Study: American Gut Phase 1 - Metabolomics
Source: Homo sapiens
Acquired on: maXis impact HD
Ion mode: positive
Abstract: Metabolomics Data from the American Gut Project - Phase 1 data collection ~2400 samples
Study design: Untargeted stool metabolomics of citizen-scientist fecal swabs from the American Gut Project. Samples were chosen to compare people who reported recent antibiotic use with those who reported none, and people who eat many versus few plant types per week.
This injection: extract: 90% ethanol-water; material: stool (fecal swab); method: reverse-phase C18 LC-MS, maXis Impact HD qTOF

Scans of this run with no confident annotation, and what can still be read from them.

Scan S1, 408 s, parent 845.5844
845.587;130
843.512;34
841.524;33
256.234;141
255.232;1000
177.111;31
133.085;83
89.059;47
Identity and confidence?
Tentatively CCCCCCCCCCCCCC(=O)OCCOCCOCCOCCOCCOCCOCCOCCOCCOCCOCCOCCOCCOCCO or a related isomer (C42H84O16, [M+H]+).
Chance of each structure for C42H84O16 [M+H]+: CCCCCCCCCCCCCC(=O)OCCOCCOCCOCCOCCOCCOCCOCCOCCOCCOCCOCCOCCOCCO: 0.62; something else: 0.38

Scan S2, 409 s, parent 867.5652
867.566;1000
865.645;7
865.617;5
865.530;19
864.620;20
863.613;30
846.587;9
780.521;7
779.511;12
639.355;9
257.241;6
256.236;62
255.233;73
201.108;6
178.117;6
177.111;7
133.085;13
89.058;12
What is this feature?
Tentative composition C42H84NaO16+. Another ion of the same compound would help confirm this.

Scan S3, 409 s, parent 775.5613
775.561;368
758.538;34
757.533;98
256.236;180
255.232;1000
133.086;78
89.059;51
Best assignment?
Tentative composition C39H81O14+. The selected precursor is its M+2 isotope peak.

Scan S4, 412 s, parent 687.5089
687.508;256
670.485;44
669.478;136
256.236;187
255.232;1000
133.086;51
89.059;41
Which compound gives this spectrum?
Tentative composition C35H73O12+. Likely class: Organooxygen compounds. The selected precursor is its M+2 isotope peak.

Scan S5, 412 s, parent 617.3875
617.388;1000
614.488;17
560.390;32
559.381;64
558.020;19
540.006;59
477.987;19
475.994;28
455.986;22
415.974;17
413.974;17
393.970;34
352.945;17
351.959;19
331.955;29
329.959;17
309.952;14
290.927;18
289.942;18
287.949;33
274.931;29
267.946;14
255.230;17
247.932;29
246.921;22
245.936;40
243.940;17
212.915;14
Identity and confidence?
Tentative composition C30H58NaO11+. A better scan would help confirm this.

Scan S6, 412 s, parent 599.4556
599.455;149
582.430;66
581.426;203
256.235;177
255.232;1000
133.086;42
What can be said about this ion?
Tentative composition C31H65O10+. The selected precursor is its M+2 isotope peak.

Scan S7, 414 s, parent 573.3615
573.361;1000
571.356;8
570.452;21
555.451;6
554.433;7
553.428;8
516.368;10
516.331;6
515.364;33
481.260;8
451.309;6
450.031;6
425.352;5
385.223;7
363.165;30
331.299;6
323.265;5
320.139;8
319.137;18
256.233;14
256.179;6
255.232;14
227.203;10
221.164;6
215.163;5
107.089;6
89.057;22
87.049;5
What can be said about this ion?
The ion is C28H54NaO10+. A better scan would help confirm this.

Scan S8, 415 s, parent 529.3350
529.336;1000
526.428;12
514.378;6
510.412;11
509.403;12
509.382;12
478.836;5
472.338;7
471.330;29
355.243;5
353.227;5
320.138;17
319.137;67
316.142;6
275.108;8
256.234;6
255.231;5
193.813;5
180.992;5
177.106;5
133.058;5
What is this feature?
Tentative composition C26H50NaO9+. A better scan would help confirm this.

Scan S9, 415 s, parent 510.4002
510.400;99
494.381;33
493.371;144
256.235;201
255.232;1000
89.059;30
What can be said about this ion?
Mass differences fit NH3 to 493.371. Tentatively CCCCCCCCCCCCCC(=O)OCCOCCOCCOCCOCCOCCO or a related isomer (C26H52O8, [M+NH4]+). Likely class: Fatty Acyls.
Chance of each structure for C26H52O8 [M+NH4]+: CCCCCCCCCCCCCC(=O)OCCOCCOCCOCCOCCOCCO: 0.60; something else: 0.40

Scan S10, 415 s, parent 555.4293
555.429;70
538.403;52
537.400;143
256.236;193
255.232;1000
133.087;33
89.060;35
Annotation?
Tentative composition C29H61O9+. The selected precursor is its M+2 isotope peak.

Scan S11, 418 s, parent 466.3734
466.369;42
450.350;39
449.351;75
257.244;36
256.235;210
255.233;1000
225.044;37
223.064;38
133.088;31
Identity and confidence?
Tentative formulas, best first: C24H52NO7+ (34% of fragment height). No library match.

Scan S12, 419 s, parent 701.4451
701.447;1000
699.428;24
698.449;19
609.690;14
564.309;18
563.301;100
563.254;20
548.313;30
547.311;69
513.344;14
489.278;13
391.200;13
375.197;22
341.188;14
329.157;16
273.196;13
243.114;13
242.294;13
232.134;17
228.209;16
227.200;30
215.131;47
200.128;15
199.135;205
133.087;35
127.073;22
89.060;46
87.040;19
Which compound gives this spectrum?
Tentative composition C35H66NaO12+. Another ion of the same compound would help confirm this.

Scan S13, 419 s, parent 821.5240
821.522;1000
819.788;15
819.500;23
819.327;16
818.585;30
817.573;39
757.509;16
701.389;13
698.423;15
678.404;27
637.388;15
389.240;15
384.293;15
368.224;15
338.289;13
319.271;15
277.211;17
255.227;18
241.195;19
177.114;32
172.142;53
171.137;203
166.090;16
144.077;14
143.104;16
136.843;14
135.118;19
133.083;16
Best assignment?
Tentative composition C40H78NaO15+. A better scan would help confirm this.

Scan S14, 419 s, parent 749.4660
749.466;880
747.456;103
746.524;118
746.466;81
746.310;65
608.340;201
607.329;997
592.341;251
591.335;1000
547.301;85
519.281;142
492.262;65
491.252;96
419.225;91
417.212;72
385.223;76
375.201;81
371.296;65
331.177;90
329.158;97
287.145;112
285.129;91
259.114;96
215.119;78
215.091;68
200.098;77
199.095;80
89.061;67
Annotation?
Tentative composition C36H70NaO14+.

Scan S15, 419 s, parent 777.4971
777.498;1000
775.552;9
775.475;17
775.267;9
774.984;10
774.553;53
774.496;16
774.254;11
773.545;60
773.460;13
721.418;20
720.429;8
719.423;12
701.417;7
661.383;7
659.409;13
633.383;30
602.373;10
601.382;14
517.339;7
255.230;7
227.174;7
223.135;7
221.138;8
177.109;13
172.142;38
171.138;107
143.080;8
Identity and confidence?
Tentative composition C38H74NaO14+.

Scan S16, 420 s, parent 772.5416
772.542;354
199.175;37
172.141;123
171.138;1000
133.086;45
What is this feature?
Tentatively CCCCCCCC(=O)OCCOCCOCCOCCOCCOCCOCCOCCOCCOCCOCCOC(=O)CCCCCCC or a related isomer (C38H74O14, [M+NH4]+). A better scan would help confirm this.
Chance of each structure for C38H74O14 [M+NH4]+: CCCCCCCC(=O)OCCOCCOCCOCCOCCOCCOCCOCCOCCOCCOCCOC(=O)CCCCCCC: 0.23; CCCCCCCCCC(=O)OCCOCCOCCOCCOCCOCCOCCOCCOCCOCCOCCOC(=O)CCCCC: 0.19; CCCCCCCC(=O)OCCOCCOCCOCCOCCOCCOCCOCCOCCOCCOCCOC(=O)C(CC)CCCC: 0.11; CCCCC(CC)C(=O)OCCOCCOCCOCCOCCOCCOCCOCCOCCOCCOCCOC(=O)C(CC)CCCC: 0.04; something else: 0.43

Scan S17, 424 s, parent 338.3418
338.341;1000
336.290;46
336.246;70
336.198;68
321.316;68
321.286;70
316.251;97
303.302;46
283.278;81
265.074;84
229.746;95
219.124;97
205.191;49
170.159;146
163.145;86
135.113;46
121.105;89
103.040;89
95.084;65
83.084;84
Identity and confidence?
Tentative composition C22H44NO+. A better scan would help confirm this.

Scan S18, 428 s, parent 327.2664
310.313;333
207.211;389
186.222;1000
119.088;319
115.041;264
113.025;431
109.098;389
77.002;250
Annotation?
The ion is C21H36NaO+. Another ion of the same compound would help confirm this.

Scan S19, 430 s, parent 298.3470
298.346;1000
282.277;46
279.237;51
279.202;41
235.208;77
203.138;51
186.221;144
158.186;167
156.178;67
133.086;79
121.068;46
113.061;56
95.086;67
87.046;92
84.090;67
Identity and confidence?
Tentative composition C20H44N+.
